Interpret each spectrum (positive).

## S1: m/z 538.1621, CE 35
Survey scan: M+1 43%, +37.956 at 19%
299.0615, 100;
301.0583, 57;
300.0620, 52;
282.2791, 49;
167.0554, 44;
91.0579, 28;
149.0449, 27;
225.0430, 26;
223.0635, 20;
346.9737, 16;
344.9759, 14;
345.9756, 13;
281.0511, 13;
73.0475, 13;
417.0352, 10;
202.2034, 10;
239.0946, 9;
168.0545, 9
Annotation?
Low-mass fragments fit 149.0449 C5H9O5+. No confident formula. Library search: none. RT = 3.4 min

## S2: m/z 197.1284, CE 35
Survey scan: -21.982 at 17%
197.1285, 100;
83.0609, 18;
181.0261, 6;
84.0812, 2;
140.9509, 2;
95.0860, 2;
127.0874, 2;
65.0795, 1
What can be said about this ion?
Likely formula C10H16N2O2 ([M+H]+, ion C10H17N2O2+). RT = 4.0 min.
Annotated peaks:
m/z 197.1285 C10H17N2O2+ precursor
m/z 127.0874 C6H11N2O+ loss of C4H6O
m/z 95.0860 C7H11+ loss of C3H6N2O2
m/z 84.0812 C5H10N+ loss of C5H7NO2
m/z 83.0609 C4H7N2+ loss of C6H10O2

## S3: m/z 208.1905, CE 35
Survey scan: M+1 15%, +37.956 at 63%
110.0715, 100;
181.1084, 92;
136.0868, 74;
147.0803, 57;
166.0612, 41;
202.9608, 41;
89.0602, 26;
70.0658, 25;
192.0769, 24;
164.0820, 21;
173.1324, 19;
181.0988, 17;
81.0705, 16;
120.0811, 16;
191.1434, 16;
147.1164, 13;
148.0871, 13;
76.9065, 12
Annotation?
No confident formula. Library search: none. RT = 3.5 min

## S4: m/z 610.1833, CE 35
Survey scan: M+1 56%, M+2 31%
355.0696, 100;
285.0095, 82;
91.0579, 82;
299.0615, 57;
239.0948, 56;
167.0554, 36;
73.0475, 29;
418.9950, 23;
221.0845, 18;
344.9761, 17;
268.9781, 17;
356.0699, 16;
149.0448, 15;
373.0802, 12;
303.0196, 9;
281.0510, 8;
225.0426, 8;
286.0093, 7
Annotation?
Likely siloxane background ion. RT = 3.9 min

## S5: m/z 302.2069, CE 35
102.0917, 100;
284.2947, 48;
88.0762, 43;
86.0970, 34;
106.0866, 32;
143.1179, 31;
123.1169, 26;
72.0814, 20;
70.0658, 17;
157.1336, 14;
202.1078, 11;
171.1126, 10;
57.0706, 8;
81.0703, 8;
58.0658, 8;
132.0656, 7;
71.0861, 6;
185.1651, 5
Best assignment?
Likely formula C14H27N3O4 ([M+H]+, ion C14H28N3O4+). A better scan would help confirm this. The spectrum may be mixed. RT = 3.9 min.
Annotated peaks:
m/z 202.1078 C9H16NO4+ loss of C5H12N2
m/z 185.1651 C10H21N2O+ loss of C4H7NO3
m/z 171.1126 C8H15N2O2+ loss of C6H13NO2
m/z 157.1336 C8H17N2O+ loss of C6H11NO3
m/z 143.1179 C7H15N2O+ loss of C7H13NO3
m/z 132.0656 C5H10NO3+ loss of C9H18N2O
m/z 123.1169 C9H15+ loss of C5H13N3O4
m/z 106.0866 C4H12NO2+ loss of C10H16N2O2
m/z 102.0917 C5H12NO+
m/z 88.0762 C4H10NO+
m/z 86.0970 C5H12N+
m/z 81.0703 C6H9+
m/z 72.0814 C4H10N+
m/z 71.0861 C5H11+
m/z 70.0658 C4H8N+
m/z 58.0658 C3H8N+
m/z 57.0706 C4H9+

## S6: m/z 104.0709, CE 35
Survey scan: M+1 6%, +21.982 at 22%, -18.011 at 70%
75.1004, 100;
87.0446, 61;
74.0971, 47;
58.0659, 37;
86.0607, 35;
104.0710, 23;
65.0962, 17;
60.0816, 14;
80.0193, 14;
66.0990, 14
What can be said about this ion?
Likely formula C4H9NO2 ([M+H]+, ion C4H10NO2+). RT = 3.4 min

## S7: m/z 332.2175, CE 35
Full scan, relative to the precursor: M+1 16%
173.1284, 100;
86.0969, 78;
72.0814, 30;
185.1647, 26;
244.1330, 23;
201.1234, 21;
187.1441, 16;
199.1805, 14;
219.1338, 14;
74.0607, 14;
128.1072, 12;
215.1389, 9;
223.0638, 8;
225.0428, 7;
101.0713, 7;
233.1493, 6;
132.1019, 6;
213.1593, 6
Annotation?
Likely formula C15H29N3O5 ([M+H]+, ion C15H30N3O5+). RT = 4.0 min.
Annotated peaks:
m/z 233.1493 C10H21N2O4+ loss of C5H9NO
m/z 219.1338 C9H19N2O4+ loss of C6H11NO
m/z 215.1389 C10H19N2O3+ loss of C5H11NO2
m/z 213.1593 C11H21N2O2+ loss of C4H9NO3
m/z 201.1234 C9H17N2O3+ loss of C6H13NO2
m/z 199.1805 C11H23N2O+ loss of C4H7NO4
m/z 187.1441 C9H19N2O2+ loss of C6H11NO3
m/z 185.1647 C10H21N2O+ loss of C5H9NO4
m/z 173.1284 C8H17N2O2+ loss of C7H13NO3
m/z 132.1019 C6H14NO2+
m/z 128.1072 C7H14NO+
m/z 101.0713 C4H9N2O+
m/z 86.0969 C5H12N+
m/z 74.0607 C3H8NO+
m/z 72.0814 C4H10N+
Structure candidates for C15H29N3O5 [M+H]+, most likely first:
Thr-Val-Leu, CC(C)CC(NC(=O)C(NC(=O)C(N)C(C)O)C(C)C)C(=O)O: 0.20
Thr-Val-Ile, CCC(C)C(NC(=O)C(NC(=O)C(N)C(C)O)C(C)C)C(=O)O: 0.14
other: 0.66

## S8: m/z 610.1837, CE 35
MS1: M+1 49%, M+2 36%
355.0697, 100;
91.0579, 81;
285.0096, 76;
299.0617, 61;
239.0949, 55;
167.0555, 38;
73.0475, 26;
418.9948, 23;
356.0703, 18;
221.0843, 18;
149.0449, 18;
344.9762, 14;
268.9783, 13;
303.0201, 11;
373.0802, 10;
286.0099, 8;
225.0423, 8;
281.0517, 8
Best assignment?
Likely siloxane background ion. RT = 3.6 min

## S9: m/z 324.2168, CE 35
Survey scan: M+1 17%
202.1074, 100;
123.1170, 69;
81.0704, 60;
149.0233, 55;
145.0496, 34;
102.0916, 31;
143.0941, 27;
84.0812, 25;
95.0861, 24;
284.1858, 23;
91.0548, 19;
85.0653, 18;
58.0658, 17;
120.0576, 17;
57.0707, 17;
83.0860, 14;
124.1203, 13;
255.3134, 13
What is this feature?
Tentative composition C18H30NO4+. RT = 3.4 min.
Annotated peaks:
m/z 284.1858 C15H26NO4+ loss of C3H4
m/z 202.1074 C9H16NO4+ loss of C9H14
m/z 149.0233 C8H5O3+ loss of C10H25NO
m/z 145.0496 C6H9O4+ loss of C12H21N
m/z 123.1170 C9H15+
m/z 120.0576 C8H8O+•
m/z 102.0916 C5H12NO+
m/z 95.0861 C7H11+
m/z 91.0548 C7H7+
m/z 85.0653 C5H9O+
m/z 84.0812 C5H10N+
m/z 83.0860 C6H11+
m/z 81.0704 C6H9+
m/z 58.0658 C3H8N+
m/z 57.0707 C4H9+

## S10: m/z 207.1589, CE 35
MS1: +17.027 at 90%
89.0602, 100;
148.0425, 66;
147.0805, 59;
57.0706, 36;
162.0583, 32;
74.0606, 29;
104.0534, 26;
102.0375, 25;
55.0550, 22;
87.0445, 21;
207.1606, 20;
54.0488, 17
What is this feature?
[M+H]+ of C10H22O4; best candidate, uncertain: Triethylene glycol monobutyl ether, CCCCOCCOCCOCCO. RT = 4.0 min

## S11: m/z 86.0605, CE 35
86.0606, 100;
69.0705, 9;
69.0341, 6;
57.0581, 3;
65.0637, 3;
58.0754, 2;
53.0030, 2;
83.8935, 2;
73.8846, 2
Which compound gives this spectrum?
Mass differences fit NH3 to 69.0341. Low-mass fragments fit 69.0341 C4H5O+. No confident formula. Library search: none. The spectrum may be mixed. RT = 3.5 min

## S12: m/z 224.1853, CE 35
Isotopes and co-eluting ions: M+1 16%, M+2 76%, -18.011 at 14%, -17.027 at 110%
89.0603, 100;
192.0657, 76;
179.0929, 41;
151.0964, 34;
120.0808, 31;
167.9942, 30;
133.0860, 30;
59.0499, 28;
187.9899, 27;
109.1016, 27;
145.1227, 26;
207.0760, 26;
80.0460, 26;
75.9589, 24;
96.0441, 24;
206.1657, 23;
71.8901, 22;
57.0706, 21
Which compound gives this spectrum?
Tentative composition C10H26NO4+. A better scan would help confirm this. RT = 3.6 min

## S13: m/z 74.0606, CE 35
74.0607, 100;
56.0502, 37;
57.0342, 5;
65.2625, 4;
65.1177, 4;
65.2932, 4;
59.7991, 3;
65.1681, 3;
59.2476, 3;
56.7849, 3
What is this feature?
Composition C3H8NO+; not identified further. RT = 3.8 min.
Annotated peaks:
m/z 74.0607 C3H8NO+ precursor
m/z 57.0342 C3H5O+ loss of NH3
m/z 56.0502 C3H6N+ loss of H2O
Structure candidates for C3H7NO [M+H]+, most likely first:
N-Methylacetamide, CNC(C)=O: 0.17
Acetone oxime, CC(C)=NO: 0.07
3-methylaziridin-2-ol, CC1NC1O: 0.04
Oxazolidine, C1COCN1: 0.03
other: 0.69

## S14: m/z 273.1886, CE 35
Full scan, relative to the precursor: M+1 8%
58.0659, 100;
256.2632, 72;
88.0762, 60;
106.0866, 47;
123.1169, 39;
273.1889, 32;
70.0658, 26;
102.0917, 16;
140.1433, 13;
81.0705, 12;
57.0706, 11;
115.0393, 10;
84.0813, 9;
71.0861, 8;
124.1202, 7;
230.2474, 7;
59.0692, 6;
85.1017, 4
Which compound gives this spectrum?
Likely formula C14H25NO4 ([M+H]+, ion C14H26NO4+). The selected precursor is its M+1 isotope peak. RT = 3.8 min

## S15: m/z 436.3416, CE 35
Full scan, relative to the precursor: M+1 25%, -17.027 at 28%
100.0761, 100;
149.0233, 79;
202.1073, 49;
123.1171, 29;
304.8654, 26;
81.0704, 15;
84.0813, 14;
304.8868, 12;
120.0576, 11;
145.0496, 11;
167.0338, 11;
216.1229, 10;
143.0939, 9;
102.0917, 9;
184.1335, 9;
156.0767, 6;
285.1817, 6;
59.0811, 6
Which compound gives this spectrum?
Tentative composition C26H46NO4+. RT = 3.5 min.
Annotated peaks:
m/z 216.1229 C10H18NO4+
m/z 202.1073 C9H16NO4+
m/z 184.1335 C10H18NO2+
m/z 167.0338 C8H7O4+
m/z 149.0233 C8H5O3+
m/z 145.0496 C6H9O4+
m/z 123.1171 C9H15+
m/z 120.0576 C8H8O+•
m/z 102.0917 C5H12NO+
m/z 100.0761 C5H10NO+
m/z 84.0813 C5H10N+
m/z 81.0704 C6H9+

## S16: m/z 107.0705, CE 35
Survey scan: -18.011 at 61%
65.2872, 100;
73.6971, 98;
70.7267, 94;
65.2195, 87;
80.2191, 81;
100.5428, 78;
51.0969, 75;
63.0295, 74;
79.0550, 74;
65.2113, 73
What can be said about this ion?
Tentative composition C4H11O3+. May be an in-source fragment. Much of the strong signal is not assigned to this ion. RT = 3.4 min

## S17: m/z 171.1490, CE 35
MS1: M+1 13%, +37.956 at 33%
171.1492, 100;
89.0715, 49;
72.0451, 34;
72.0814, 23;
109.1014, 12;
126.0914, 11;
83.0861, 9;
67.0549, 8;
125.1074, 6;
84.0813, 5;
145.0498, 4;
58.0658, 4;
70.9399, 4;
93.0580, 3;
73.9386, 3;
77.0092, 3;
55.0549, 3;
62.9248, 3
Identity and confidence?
Likely formula C9H18N2O ([M+H]+, ion C9H19N2O+). RT = 3.9 min.
Annotated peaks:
m/z 171.1492 C9H19N2O+ precursor
m/z 126.0914 C7H12NO+ loss of C2H7N
m/z 125.1074 C7H13N2+ loss of C2H6O
m/z 109.1014 C8H13+ loss of CH6N2O
m/z 89.0715 C3H9N2O+ loss of C6H10
m/z 84.0813 C5H10N+ loss of C4H9NO
m/z 83.0861 C6H11+ loss of C3H8N2O
m/z 72.0814 C4H10N+ loss of C5H9NO
m/z 72.0451 C3H6NO+ loss of C6H13N
m/z 67.0549 C5H7+ loss of C4H12N2O
m/z 58.0658 C3H8N+ loss of C6H11NO
m/z 55.0549 C4H7+ loss of C5H12N2O
Structure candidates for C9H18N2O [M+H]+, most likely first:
3-Cyclohexyl-1,1-dimethylurea, CN(C)C(=O)NC1CCCCC1: 0.16
other: 0.84

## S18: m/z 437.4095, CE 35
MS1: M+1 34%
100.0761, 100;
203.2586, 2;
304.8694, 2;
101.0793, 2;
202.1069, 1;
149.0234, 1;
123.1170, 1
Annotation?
Tentative composition C27H53N2O2+. RT = 3.8 min.
Annotated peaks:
m/z 100.0761 C5H10NO+

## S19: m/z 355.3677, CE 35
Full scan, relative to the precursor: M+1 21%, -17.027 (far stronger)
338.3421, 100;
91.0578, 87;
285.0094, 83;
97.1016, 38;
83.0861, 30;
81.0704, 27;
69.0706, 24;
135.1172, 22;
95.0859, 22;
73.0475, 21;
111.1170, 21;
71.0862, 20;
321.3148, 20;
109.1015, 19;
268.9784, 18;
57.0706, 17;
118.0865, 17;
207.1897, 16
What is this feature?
Likely formula C22H43NO ([M+NH4]+, ion C22H47N2O+). RT = 3.9 min

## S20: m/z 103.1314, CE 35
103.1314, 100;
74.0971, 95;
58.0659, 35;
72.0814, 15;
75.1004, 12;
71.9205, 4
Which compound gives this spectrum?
[M+H]+ of C6H15N; best candidate, uncertain: Triethylamine, CCN(CC)CC. Class: Organonitrogen compounds. The selected precursor is its M+1 isotope peak. RT = 3.4 min

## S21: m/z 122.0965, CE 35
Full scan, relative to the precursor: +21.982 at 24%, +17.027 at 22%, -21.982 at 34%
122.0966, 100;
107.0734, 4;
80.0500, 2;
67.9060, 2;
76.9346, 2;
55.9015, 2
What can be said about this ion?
Likely formula C8H11N ([M+H]+, ion C8H12N+). RT = 3.5 min.
Annotated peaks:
m/z 122.0966 C8H12N+ precursor
m/z 107.0734 C7H9N+•
m/z 80.0500 C5H6N+ loss of C3H6
Structure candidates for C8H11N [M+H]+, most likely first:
N,N-Dimethylaniline, CN(C)c1ccccc1: 0.37
2,4,6-Trimethylpyridine, Cc1cc(C)nc(C)c1: 0.19
2-Ethyl-5-methylpyridine, CCc1ccc(C)cn1: 0.06
other: 0.38

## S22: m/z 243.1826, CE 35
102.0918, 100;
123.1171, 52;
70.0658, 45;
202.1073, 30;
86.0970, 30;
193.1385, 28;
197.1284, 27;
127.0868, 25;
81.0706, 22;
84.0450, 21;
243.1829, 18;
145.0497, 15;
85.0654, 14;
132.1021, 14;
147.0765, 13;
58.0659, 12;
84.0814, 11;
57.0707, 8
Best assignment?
Low-mass fragments fit 132.1021 C6H14NO2+, 127.0868 C6H11N2O+, 123.1171 C9H15+, 102.0918 C5H12NO+, 86.0970 C5H12N+, 84.0814 C5H10N+, 84.0450 C4H6NO+, 81.0706 C6H9+, 70.0658 C4H8N+. No confident formula. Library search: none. RT = 3.3 min

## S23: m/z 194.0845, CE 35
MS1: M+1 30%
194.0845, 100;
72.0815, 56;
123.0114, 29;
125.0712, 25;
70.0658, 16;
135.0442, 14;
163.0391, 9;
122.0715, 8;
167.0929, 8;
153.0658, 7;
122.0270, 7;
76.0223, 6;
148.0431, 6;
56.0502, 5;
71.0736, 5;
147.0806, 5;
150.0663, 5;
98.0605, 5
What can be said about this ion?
Low-mass fragments fit 72.0815 C4H10N+, 70.0658 C4H8N+, 56.0502 C3H6N+. No confident formula. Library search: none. RT = 3.3 min

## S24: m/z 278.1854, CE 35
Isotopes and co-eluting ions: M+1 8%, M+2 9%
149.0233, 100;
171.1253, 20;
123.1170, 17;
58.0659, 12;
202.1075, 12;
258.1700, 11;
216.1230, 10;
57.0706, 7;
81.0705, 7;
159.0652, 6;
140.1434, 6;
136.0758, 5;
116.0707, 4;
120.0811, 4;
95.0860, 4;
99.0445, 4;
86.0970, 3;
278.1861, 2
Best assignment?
Low-mass fragments fit 140.1434 C9H18N+, 136.0758 C8H10NO+, 123.1170 C9H15+, 81.0705 C6H9+, 58.0659 C3H8N+, 57.0706 C4H9+. No confident formula. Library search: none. RT = 3.6 min

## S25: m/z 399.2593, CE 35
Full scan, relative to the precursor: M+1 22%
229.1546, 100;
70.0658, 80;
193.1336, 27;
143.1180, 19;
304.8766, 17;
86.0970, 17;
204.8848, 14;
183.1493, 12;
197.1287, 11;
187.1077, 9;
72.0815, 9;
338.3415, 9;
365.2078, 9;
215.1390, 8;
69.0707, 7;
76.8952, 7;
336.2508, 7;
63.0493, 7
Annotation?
Tentatively CCC(C)C(NC(=O)C1CCCN1C(=O)C(NC(=O)C(C)N)C(C)C)C(=O)O or a related isomer (C19H34N4O5, [M+H]+). RT = 4.0 min.
Annotated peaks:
m/z 229.1546 C11H21N2O3+ loss of C8H14N2O2
m/z 215.1390 C10H19N2O3+ loss of C9H16N2O2
m/z 197.1287 C10H17N2O2+
m/z 193.1336 C11H17N2O+
m/z 187.1077 C8H15N2O3+
m/z 183.1493 C10H19N2O+
m/z 143.1180 C7H15N2O+
m/z 86.0970 C5H12N+
m/z 72.0815 C4H10N+
m/z 70.0658 C4H8N+
m/z 69.0707 C5H9+
Structure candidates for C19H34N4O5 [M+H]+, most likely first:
CCC(C)C(NC(=O)C1CCCN1C(=O)C(NC(=O)C(C)N)C(C)C)C(=O)O: 0.36
CC(C)CC(NC(=O)C1CCCN1C(=O)C(NC(=O)C(C)N)C(C)C)C(=O)O (in silico): 0.03
other: 0.61

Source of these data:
Source: Bacteroides fragilis
Mass spectrometer: Thermo Q-Exactive HF
Study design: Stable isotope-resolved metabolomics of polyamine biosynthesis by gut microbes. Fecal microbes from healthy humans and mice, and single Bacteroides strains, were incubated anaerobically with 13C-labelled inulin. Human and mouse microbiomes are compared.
Material: microbial cells
Method: HILIC-HRMS
Treatment: 13C-labelled inulin tracer
Time: 24 h
Strain: ATCC 25285
Project: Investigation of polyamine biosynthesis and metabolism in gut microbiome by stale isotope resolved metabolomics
